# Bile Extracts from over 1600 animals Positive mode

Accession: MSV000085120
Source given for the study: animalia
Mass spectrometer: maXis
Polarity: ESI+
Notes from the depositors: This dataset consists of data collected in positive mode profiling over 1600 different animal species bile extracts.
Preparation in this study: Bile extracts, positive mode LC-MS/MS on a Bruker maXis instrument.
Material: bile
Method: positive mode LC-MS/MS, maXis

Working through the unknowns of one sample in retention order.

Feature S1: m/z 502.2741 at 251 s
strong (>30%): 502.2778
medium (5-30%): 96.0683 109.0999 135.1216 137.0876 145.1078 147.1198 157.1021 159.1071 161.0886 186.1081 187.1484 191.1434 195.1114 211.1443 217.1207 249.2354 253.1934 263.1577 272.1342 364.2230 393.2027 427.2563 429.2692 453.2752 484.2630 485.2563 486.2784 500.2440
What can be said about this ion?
Losses from the precursor: H2O to 484.2630. Low-mass fragments fit 157.1021 C12H13+, 145.1078 C5H13N4O+.

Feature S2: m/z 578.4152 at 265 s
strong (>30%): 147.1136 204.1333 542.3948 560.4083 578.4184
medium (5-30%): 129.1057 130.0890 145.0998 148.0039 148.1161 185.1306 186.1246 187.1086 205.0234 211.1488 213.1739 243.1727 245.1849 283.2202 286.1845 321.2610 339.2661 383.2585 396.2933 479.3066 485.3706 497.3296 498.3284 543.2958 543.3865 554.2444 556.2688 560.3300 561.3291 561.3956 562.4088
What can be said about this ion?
[M+H]+ of C32H55N3O6; a weak lead is CC(CCC(=O)NCC(=O)NC(CCCCN)C(=O)O)C1CCC2C3CCC4CC(O)CCC4(C)C3CC(O)C12C or something close to it. Estimated probability 0.50.
Candidates for C32H55N3O6 [M+H]+, with the chance of each: CC(CCC(=O)NCC(=O)NC(CCCCN)C(=O)O)C1CCC2C3CCC4CC(O)CCC4(C)C3CC(O)C12C 40%; CC(CCC(=O)NC(CCCCN)C(=O)NCC(=O)O)C1CCC2C3CCC4CC(O)CCC4(C)C3CC(O)C12C (in silico) 6%; other 54%
Assigned peaks: 578.4184 = C32H56N3O6+ precursor; 560.4083 = C32H54N3O5+ (loss of H2O); 542.3948 = C32H52N3O4+ (loss of 2 H2O); 245.1849 = C12H25N2O3+; 211.1488 = C16H19+; 205.0234 = C9H5N2O4+; 204.1333 = C8H18N3O3+; 187.1086 = C8H15N2O3+; 186.1246 = C8H16N3O2+; 147.1136 = C6H15N2O2+

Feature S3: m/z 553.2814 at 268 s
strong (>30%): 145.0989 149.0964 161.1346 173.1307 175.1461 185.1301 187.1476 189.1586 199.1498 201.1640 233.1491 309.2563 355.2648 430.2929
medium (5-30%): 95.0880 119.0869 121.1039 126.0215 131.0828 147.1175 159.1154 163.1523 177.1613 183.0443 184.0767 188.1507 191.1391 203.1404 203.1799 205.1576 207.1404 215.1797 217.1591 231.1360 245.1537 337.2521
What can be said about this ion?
Tentative composition C29H45O8S+.

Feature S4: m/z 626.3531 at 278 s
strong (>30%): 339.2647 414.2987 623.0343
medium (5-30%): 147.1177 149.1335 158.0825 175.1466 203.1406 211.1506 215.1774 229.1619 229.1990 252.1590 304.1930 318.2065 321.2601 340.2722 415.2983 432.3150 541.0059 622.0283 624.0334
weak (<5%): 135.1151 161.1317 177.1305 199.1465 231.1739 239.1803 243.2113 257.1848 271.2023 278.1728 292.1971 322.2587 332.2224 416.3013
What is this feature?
Ion formula C32H52NO11+; adduct and structure open. A better scan would help confirm this.

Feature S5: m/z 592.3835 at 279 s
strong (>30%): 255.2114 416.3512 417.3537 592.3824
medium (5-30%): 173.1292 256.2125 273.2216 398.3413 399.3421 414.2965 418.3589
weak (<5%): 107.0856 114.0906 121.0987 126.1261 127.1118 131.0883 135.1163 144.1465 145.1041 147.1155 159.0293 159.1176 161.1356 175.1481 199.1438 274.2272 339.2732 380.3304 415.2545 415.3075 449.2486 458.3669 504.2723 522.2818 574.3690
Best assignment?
Ion C33H54NO8+, likely [M+H]+ of C33H53NO8; structure open. Class: Steroids and steroid derivatives. Estimated probability 0.82.
Candidates for C33H53NO8 [M+H]+, with the chance of each: CC1CCC2(NC1)OC1CC3C4CCC5CC(OC6OC(C(=O)O)C(O)C(O)C6O)CCC5(C)C4CCC3(C)C1C2C (in silico) 14%; other 86%
Assigned peaks: 592.3824 = C33H54NO8+ precursor; 416.3512 = C27H46NO2+ (loss of C6H8O6); 398.3413 = C27H44NO+ (loss of C6H10O7); 273.2216 = C19H29O+; 255.2114 = C19H27+

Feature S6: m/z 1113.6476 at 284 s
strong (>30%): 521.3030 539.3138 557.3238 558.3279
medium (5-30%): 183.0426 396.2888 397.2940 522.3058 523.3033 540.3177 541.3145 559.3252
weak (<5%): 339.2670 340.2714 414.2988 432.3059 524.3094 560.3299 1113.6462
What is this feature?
Tentative composition C56H97N4O14S2+. Another ion of the same compound would help confirm this. Some main peaks are unassigned, so the spectrum may be mixed.

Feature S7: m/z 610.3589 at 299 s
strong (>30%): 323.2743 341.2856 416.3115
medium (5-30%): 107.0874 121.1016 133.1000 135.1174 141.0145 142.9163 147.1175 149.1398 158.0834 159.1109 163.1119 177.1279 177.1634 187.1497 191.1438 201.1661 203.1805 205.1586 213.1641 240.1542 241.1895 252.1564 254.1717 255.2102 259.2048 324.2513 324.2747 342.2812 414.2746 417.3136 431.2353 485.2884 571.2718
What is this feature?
Tentative composition C32H52NO10+. Estimated probability 0.56.
Assigned peaks: 485.2884 = C29H41O6+ (loss of C3H11NO4); 342.2812 = C23H36NO+; 341.2856 = C24H37O+; 324.2513 = C19H34NO3+; 323.2743 = C24H35+; 259.2048 = C18H27O+; 255.2102 = C19H27+; 213.1641 = C16H21+; 205.1586 = C14H21O+; 203.1805 = C15H23+; 191.1438 = C13H19O+; 177.1634 = C13H21+; 177.1279 = C12H17O+; 163.1119 = C11H15O+; 147.1175 = C11H15+; 135.1174 = C10H15+; 121.1016 = C9H13+

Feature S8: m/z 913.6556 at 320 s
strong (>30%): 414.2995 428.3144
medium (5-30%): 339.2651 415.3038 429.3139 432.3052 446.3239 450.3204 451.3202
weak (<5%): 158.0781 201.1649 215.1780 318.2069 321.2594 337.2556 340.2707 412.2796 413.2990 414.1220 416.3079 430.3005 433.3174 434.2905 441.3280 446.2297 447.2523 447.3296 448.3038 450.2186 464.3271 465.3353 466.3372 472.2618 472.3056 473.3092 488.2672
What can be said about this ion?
Tentative composition C58H89O8+. Another ion of the same compound would help confirm this. Estimated probability 0.62.
Assigned peaks: 451.3202 = C30H43O3+; 433.3174 = C23H45O7+; 429.3139 = C31H41O+

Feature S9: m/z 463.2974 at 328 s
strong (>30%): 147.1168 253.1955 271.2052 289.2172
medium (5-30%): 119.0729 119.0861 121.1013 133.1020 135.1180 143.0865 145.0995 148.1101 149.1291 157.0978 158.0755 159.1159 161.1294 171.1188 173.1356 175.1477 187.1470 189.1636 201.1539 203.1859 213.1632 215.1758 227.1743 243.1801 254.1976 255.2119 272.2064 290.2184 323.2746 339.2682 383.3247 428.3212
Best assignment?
Low-mass fragments fit 147.1168 C11H15+, 143.0865 C11H11+, 133.1020 C10H13+, 121.1013 C9H13+, 119.0861 C9H11+. Formula candidates: C26H43N2O3S+ 0.31.

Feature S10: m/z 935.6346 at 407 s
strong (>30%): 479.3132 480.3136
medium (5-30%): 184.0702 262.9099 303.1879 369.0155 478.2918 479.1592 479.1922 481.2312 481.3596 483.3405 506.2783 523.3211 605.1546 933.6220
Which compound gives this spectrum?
Tentative composition C58H88NaO8+. Another ion of the same compound would help confirm this. Estimated probability 0.68.

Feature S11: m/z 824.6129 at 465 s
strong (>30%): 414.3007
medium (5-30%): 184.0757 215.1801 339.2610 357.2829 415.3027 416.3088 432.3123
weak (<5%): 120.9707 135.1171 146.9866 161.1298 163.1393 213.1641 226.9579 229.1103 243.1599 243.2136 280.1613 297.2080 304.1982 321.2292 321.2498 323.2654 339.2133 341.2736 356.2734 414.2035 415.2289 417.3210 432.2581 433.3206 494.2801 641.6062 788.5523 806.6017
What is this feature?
Tentative composition C47H87NO8P+.
Assigned peaks: 432.3123 = C26H42NO4+; 414.3007 = C26H40NO3+; 414.2035 = C20H33NO6P+; 215.1801 = C16H23+; 184.0757 = C12H10NO+
